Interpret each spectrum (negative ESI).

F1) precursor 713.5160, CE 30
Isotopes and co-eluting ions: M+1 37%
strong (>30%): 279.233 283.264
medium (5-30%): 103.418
[M-H]- of PA 37:2, C40H75O8P. Retention time: 9.1 min.
Assigned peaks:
- m/z 279.233 C18H31O2-
- m/z 283.264 C18H35O2-

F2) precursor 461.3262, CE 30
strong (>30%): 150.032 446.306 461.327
Composition C28H45O5-; not identified further. A better scan would help confirm this. Retention time: 9.1 min.

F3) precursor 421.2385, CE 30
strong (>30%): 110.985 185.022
Likely formula C20H39O7P ([M-H]-, ion C20H38O7P-). Retention time: 9.1 min.
Assigned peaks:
- m/z 110.985 CH4O4P-
- m/z 185.022 C4H10O6P-
Candidates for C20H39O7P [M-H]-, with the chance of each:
- CCCCCCC=CCCCCCCCC(=O)OCC(O)COP(=O)(O)OC (in silico) 14%
- none of these 86%

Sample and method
Species: Ipomoea batatas
Acquired on: Shimadzu LCMS-9030
Preparation in this study: Leaves ground in liquid nitrogen, extracted with 80% ice-cold methanol, sonicated, centrifuged, filtered (0.22 µm). Reversed-phase C18 UHPLC, Shimadzu LCMS-9030 qTOF, negative mode.
Sample: strain: Blesbok; material: leaves; extract: 80% methanol; method: reversed-phase C18, negative mode, Shimadzu LCMS-9030 qTOF; sample source: leaves Biological Replication
Title: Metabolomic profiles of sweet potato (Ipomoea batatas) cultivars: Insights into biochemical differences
